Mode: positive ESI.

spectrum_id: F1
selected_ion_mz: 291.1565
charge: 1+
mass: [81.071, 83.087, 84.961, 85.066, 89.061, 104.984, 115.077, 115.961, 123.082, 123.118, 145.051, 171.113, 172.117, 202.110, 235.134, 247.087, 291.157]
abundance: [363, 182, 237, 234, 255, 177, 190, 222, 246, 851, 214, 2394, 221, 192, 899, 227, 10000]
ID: Ion formula probably C15H24NaO4+. This scan alone may not settle the call. It comes off at 211 s.

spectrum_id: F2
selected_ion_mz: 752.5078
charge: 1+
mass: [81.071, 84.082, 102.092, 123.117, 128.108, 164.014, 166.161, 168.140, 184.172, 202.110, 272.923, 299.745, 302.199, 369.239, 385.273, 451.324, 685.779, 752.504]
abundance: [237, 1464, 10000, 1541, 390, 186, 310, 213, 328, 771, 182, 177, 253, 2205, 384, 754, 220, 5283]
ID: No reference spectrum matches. Formula: undetermined. Small ions: 102.092 C5H12NO+, 84.082 C5H10N+. It comes off at 175 s.

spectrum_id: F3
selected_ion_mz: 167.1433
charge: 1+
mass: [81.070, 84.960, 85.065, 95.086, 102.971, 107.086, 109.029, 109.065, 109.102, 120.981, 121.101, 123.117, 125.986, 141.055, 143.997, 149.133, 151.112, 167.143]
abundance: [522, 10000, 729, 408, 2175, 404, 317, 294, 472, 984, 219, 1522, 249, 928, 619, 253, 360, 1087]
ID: Ion formula C11H19O+; adduct and structure open. Much of the strong signal is not assigned to this ion. It comes off at 222 s.

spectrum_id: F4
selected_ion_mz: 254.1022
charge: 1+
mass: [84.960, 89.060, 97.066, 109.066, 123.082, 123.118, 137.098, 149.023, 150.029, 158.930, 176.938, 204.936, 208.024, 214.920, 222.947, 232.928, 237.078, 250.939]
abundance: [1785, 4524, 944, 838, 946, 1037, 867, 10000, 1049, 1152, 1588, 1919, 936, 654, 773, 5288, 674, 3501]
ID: C12H16NO5+; most likely C12H12O5 as [M+NH4]+. No structure assigned. Much of the strong signal is not assigned to this ion. It comes off at 199 s.

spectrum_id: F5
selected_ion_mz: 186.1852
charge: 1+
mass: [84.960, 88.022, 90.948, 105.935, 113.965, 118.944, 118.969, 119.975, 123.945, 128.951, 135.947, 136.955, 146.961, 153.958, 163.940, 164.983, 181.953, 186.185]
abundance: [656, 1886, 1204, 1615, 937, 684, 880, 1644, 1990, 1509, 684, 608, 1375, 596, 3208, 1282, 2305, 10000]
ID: Likely inorganic or metal-containing ion. It comes off at 47 s.

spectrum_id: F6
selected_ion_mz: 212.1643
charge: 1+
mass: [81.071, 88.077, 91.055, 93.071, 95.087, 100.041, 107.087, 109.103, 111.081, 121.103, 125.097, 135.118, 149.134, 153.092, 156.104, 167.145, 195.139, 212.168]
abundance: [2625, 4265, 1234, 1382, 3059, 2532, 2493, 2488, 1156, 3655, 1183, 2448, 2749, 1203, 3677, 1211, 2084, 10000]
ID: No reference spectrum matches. Formula: undetermined. Neutral losses: NH3 to 195.139, CH3NO to 167.145, C3H9N to 153.092. Small ions: 111.081 C7H11O+. It comes off at 236 s.

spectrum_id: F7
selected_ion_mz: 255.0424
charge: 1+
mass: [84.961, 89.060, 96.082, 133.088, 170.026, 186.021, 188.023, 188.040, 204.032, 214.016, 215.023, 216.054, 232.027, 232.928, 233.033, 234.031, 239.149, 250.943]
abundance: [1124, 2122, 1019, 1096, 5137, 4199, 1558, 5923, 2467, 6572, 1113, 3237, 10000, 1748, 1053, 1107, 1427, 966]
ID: Likely iron adduct ion: FeC10H14N3Na+. It comes off at 65 s.

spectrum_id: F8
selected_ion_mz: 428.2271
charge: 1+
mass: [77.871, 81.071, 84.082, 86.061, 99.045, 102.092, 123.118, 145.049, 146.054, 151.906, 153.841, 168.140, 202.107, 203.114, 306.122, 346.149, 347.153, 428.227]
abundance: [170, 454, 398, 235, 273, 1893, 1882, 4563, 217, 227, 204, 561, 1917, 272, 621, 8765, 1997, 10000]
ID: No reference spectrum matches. Tentative formulas, best first: C21H34NO8+ (score 0.43, explains 51%). Small ions: 168.140 C10H18NO+, 102.092 C5H12NO+. It comes off at 147 s.

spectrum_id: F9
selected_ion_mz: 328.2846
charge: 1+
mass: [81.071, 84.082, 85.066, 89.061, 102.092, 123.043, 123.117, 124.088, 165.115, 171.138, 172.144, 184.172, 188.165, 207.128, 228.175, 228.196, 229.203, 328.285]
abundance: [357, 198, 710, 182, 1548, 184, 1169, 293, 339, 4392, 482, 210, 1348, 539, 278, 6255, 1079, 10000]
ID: C19H38NO3+; most likely C19H37NO3 as [M+H]+. No structure assigned. It comes off at 214 s.
Peak formulas, by exact mass: 102.092 C5H12NO+ | 171.138 C10H19O2+ (loss of C9H19NO) | 188.165 C10H22NO2+ (loss of C9H16O) | 228.196 C13H26NO2+ (loss of C6H12O) | 328.285 C19H38NO3+ (precursor)

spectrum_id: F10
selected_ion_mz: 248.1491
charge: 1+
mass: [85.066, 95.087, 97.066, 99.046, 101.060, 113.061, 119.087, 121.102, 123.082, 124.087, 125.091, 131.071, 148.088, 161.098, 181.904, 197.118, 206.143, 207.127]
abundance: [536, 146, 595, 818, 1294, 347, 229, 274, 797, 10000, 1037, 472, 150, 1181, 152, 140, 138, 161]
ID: Ion formula probably C11H22NO5+. Another ion of the same compound would help confirm this. It comes off at 210 s.

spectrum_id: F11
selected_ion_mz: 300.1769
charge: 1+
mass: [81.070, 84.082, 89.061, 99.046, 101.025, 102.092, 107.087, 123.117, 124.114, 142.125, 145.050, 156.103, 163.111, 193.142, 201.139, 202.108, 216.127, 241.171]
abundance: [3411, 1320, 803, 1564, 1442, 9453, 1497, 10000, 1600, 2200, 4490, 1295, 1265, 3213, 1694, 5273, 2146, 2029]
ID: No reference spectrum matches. Formula: undetermined. Small ions: 102.092 C5H12NO+, 81.070 C6H9+. It comes off at 172 s.

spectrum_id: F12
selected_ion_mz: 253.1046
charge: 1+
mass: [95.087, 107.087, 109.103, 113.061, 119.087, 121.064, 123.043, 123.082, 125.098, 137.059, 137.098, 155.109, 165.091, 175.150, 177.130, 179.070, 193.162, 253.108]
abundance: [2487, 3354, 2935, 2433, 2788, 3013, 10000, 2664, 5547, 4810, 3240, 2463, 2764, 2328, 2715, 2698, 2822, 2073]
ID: Ion formula C11H18NaO5+; adduct and structure open. Another ion of the same compound would help confirm this. Much of the strong signal is not assigned to this ion. It comes off at 210 s.

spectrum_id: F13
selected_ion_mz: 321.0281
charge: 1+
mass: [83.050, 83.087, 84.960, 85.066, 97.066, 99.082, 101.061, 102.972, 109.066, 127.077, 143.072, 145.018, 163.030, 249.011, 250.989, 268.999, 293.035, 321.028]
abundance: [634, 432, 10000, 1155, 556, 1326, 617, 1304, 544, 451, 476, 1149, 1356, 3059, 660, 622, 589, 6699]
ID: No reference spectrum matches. Formula: undetermined. Small ions: 109.066 C7H9O+, 97.066 C6H9O+. It comes off at 199 s.

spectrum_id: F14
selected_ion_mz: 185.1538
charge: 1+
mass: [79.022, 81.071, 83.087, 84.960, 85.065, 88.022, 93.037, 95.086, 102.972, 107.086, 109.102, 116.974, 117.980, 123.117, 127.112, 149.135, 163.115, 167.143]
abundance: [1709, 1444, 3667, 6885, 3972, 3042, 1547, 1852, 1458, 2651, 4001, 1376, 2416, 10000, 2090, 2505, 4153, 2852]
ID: C11H21O2+; most likely C11H20O2 as [M+H]+. No structure assigned. It comes off at 219 s.

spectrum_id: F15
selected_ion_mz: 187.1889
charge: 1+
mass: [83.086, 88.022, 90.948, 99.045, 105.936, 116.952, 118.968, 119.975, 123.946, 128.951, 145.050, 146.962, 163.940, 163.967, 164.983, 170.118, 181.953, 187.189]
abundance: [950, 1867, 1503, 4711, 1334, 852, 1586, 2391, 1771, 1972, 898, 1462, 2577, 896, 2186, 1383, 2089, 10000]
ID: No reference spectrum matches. Formula: undetermined. It comes off at 39 s.

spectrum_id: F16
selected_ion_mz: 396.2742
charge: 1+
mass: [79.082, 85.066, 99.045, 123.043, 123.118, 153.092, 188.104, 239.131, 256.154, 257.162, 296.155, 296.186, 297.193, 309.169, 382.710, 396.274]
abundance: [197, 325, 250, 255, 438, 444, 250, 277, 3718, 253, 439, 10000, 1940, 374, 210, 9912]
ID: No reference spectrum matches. Tentative formulas, best first: C22H38NO5+ (score 0.68, explains 66%). Assuming C22H38NO5+: fragment formulas: 296.186 C16H26NO4+, 256.154 C13H22NO4+, 153.092 C9H13O2+. It comes off at 186 s.

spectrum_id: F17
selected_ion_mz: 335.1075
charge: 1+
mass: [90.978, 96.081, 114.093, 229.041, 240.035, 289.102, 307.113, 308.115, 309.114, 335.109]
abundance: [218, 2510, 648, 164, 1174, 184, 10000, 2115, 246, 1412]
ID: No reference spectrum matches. Tentative formulas, best first: C12H19N2O9+ (score 0.46, explains 59%); C16H19N2O4S+ (score 0.16, explains 67%). Neutral losses: CO to 307.113. Small ions: 96.081 C6H10N+. It comes off at 65 s.

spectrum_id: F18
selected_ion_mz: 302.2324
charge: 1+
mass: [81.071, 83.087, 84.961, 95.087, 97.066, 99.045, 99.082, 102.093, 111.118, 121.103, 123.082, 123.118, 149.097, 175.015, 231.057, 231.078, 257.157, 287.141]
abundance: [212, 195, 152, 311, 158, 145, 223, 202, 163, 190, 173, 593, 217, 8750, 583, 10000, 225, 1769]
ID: Ion formula probably C16H32NO4+. Much of the strong signal is not assigned to this ion. It comes off at 241 s.

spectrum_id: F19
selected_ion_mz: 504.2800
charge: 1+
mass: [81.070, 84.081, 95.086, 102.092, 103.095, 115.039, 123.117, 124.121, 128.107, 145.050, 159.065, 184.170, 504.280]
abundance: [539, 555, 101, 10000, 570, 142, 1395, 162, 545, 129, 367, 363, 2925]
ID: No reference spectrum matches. Tentative formulas, best first: C24H42NO10+ (score 0.82, explains 88%). Small ions: 102.092 C5H12NO+, 84.081 C5H10N+, 81.070 C6H9+. It comes off at 160 s.

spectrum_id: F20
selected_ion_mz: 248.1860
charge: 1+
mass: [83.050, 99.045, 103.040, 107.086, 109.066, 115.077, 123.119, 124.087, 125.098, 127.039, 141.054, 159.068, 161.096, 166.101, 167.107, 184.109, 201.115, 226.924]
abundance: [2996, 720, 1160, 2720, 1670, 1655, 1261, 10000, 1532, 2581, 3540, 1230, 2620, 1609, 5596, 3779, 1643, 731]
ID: Ion formula probably C12H26NO4+. Another ion of the same compound would help confirm this. It comes off at 147 s.

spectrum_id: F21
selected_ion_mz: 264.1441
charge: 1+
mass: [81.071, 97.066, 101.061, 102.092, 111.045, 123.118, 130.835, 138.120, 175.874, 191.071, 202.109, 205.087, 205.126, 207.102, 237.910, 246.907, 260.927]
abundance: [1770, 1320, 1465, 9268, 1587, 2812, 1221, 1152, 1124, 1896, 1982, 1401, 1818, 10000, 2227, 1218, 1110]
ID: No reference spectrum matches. Formula: undetermined. Neutral losses: C6H10O5 to 102.092. Small ions: 102.092 C5H12NO+. It comes off at 156 s.

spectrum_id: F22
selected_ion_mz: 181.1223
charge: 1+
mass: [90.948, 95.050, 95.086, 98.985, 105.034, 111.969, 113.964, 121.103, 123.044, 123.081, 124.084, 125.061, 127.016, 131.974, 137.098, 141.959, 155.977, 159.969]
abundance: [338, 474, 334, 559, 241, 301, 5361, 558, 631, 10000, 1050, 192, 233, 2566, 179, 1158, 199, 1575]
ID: Ion formula C11H17O2+; adduct and structure open. This scan alone may not settle the call. Much of the strong signal is not assigned to this ion. It comes off at 197 s.

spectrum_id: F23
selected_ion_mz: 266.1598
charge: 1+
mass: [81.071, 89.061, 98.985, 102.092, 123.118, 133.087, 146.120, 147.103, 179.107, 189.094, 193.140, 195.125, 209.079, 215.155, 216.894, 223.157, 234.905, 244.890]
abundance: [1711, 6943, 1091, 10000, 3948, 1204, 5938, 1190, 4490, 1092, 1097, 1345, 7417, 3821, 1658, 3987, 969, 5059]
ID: Ion formula probably C11H24NO6+. It comes off at 104 s.

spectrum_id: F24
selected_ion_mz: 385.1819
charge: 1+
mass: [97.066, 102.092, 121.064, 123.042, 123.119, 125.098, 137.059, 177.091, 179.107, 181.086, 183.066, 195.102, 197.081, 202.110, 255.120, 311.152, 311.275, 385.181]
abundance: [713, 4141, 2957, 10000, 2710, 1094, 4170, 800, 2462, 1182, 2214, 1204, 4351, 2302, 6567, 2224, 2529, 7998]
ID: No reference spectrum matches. Formula: undetermined. Small ions: 102.092 C5H12NO+. It comes off at 233 s.

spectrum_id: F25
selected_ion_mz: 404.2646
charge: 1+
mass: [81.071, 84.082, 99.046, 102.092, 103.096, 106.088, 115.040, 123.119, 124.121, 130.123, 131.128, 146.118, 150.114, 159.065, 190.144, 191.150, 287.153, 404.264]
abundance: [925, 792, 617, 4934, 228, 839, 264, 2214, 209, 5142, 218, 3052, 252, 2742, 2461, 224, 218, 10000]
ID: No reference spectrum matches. Tentative formulas, best first: C20H38NO7+ (score 0.51, explains 52%). Assuming C20H38NO7+: main product ions: 190.144 C9H20NO3+, 159.065 C7H11O4+, 115.040 C5H7O3+. It comes off at 135 s.

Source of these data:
Listed for the study as a whole: Homo sapiens, environmental samples
Acquired on: Orbitrap (Q-Exactive)
Preparation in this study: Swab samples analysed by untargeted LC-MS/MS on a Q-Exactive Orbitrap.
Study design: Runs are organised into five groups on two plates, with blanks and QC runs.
Material: swab
Accession: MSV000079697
